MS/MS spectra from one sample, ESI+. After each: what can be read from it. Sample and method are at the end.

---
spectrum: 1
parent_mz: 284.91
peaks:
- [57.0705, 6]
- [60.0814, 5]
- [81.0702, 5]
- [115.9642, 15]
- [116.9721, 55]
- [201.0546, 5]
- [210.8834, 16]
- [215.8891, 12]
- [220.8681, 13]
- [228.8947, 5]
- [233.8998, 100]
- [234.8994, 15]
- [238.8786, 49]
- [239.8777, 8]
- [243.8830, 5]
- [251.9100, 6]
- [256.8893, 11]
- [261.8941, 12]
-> Reads as inorganic or metal-containing ion. Estimated probability 0.80. RT = 360 s

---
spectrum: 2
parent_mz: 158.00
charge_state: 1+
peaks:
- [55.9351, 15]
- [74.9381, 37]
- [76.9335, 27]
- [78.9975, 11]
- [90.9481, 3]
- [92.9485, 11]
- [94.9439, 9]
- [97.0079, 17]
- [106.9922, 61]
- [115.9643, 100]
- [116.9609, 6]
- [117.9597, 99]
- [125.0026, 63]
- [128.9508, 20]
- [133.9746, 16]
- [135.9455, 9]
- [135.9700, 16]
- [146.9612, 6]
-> Reads as inorganic or metal-containing ion. A better scan would help confirm this. Estimated probability 0.78. RT = 361 s

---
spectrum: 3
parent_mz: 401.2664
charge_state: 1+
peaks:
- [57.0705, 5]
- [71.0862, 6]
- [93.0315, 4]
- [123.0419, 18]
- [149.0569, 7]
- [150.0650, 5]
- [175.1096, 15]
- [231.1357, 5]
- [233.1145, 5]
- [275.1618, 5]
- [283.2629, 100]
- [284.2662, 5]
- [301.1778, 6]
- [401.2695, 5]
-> Fragments with one fitting formula: 71.0862 C5H11+. No confident formula. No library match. RT = 364 s

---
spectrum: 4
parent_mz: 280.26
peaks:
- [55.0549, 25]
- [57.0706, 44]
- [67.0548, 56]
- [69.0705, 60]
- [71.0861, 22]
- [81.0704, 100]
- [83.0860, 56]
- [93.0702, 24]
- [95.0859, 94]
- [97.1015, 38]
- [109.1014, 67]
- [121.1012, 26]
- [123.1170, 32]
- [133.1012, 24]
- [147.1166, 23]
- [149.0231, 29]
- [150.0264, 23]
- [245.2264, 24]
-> Fragments with one fitting formula: 71.0861 C5H11+, 69.0705 C5H9+, 67.0548 C5H7+. No confident formula. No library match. RT = 364 s

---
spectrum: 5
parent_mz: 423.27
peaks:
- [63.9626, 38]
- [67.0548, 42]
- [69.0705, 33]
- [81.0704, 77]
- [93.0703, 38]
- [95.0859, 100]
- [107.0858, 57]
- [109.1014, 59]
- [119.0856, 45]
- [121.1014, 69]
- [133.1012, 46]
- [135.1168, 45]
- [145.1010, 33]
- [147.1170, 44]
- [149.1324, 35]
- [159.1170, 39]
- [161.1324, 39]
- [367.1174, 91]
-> Fragments with one fitting formula: 161.1324 C12H17+, 159.1170 C12H15+, 149.1324 C11H17+, 147.1170 C11H15+, 145.1010 C11H13+, 119.0856 C9H11+, 109.1014 C8H13+, 107.0858 C8H11+, 95.0859 C7H11+, 93.0703 C7H9+, 81.0704 C6H9+, 69.0705 C5H9+, 67.0548 C5H7+. No confident formula. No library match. RT = 366 s

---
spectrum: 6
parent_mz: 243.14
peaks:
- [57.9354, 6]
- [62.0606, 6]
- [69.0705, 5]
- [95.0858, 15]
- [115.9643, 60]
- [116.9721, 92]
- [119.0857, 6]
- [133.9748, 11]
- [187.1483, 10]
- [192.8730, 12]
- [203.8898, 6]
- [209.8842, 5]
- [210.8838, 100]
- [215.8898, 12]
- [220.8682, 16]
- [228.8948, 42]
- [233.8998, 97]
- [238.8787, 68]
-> Fragments with one fitting formula: 119.0857 C9H11+, 95.0858 C7H11+, 69.0705 C5H9+. No confident formula. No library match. RT = 368 s

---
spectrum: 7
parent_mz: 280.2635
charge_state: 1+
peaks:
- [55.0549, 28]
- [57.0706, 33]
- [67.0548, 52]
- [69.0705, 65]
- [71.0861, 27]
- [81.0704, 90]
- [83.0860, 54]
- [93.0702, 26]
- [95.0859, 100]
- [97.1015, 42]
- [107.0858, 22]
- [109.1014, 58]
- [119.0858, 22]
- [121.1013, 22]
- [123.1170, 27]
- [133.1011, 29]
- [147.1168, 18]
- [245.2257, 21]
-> Fragments with one fitting formula: 123.1170 C9H15+, 109.1014 C8H13+, 107.0858 C8H11+, 97.1015 C7H13+, 95.0859 C7H11+, 93.0702 C7H9+, 83.0860 C6H11+, 81.0704 C6H9+, 71.0861 C5H11+, 69.0705 C5H9+, 67.0548 C5H7+. No confident formula. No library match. RT = 368 s

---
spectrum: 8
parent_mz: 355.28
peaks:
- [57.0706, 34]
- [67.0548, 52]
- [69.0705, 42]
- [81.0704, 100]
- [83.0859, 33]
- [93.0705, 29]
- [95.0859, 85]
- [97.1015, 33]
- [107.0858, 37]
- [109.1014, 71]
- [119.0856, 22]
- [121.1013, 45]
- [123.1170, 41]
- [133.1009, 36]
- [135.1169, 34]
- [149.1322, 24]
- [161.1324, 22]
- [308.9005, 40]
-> Fragments with one fitting formula: 149.1322 C11H17+, 123.1170 C9H15+, 119.0856 C9H11+, 109.1014 C8H13+, 107.0858 C8H11+, 97.1015 C7H13+, 95.0859 C7H11+, 93.0705 C7H9+, 83.0859 C6H11+, 81.0704 C6H9+, 69.0705 C5H9+, 67.0548 C5H7+. No confident formula. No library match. RT = 369 s

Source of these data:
Organism or sample type: Euphorbiaceae
Mass spectrometer: Q-Exactive Plus
Preparation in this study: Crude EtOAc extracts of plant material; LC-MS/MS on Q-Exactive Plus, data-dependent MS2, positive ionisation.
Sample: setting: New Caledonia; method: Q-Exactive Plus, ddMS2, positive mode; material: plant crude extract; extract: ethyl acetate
Study: New Caledonian Euphorbiaceae part2
Accession: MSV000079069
